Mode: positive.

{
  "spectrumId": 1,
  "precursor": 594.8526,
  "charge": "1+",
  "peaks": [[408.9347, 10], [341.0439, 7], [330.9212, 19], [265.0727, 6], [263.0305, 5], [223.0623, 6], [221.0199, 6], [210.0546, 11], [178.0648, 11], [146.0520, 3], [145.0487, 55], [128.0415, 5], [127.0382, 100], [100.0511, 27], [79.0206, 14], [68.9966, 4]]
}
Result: Fragments with one fitting formula: 145.0487 C6H9O4+, 127.0382 C6H7O3+. tR 323 s.

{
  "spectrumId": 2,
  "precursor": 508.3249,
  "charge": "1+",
  "peaks": [[508.3239, 100, "C28H46NO7+ precursor"], [491.3166, 28], [490.3134, 86, "C28H44NO6+ (loss of H2O)"], [473.3059, 4], [472.3031, 12, "C28H42NO5+ (loss of 2 H2O)"], [435.3269, 5], [434.3237, 18, "C26H44NO4+ (loss of C2H2O3)"], [110.0956, 15, "C7H12N+"]]
}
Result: Likely formula C28H45NO7 ([M+H]+, ion C28H46NO7+). (p = 0.82). tR 325 s.

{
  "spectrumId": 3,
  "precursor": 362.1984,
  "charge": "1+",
  "peaks": [[344.1872, 6, "C17H30NO4S+ (loss of H2O)"], [299.2031, 25], [298.1998, 100, "C16H28NO4+ (loss of CH4OS)"], [280.1892, 10, "C16H26NO3+ (loss of CH6O2S)"], [210.0786, 10, "C7H16NO4S+ (loss of C10H16O)"], [192.0679, 10, "C7H14NO3S+ (loss of C10H18O2)"], [118.0492, 7, "C4H8NO3+"], [110.0593, 7, "C6H8NO+"]]
}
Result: Ion formula probably C17H32NO5S+. This scan alone may not settle the call. (p = 0.79). tR 326 s.

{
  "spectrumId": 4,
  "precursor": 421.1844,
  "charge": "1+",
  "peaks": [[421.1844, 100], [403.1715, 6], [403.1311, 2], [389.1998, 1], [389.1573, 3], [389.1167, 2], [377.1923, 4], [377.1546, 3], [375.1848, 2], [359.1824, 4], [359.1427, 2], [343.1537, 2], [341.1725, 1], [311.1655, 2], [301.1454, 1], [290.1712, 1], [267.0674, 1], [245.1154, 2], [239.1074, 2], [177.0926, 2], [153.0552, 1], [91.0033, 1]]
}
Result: Ion formula probably C22H29O8+. tR 331 s.

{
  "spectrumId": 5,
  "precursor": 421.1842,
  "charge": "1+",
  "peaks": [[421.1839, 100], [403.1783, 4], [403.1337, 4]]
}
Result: The ion is C22H29O8+. This scan alone may not settle the call. tR 332 s.

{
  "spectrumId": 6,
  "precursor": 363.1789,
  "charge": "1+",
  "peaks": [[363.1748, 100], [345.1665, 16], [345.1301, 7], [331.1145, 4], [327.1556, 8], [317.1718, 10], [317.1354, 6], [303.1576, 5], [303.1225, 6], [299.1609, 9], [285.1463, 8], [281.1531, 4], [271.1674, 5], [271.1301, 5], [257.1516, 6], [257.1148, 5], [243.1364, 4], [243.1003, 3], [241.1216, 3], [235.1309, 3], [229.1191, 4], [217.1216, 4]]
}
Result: Neutral losses: H2O to 345.1665, 2 H2O to 327.1556, CH2O2 to 317.1718, CH2O2 + H2O to 299.1609. tR 348 s.

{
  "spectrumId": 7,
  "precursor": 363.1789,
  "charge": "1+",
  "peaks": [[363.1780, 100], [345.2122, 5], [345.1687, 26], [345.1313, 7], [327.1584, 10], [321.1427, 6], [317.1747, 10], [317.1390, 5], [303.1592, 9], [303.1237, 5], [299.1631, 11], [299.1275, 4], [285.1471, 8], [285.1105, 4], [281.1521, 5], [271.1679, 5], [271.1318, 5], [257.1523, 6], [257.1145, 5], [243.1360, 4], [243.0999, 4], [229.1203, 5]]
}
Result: Likely formula C20H26O6 ([M+H]+, ion C20H27O6+). tR 350 s.

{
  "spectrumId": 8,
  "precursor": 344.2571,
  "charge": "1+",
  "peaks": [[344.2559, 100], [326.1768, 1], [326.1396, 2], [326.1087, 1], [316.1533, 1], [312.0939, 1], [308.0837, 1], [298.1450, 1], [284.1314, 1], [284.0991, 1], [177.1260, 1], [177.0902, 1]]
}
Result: The ion is C22H34NO2+. This scan alone may not settle the call. tR 356 s.

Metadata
Source given for the study: environmental samples
Mass spectrometer: LTQ Orbitrap Elite
Material: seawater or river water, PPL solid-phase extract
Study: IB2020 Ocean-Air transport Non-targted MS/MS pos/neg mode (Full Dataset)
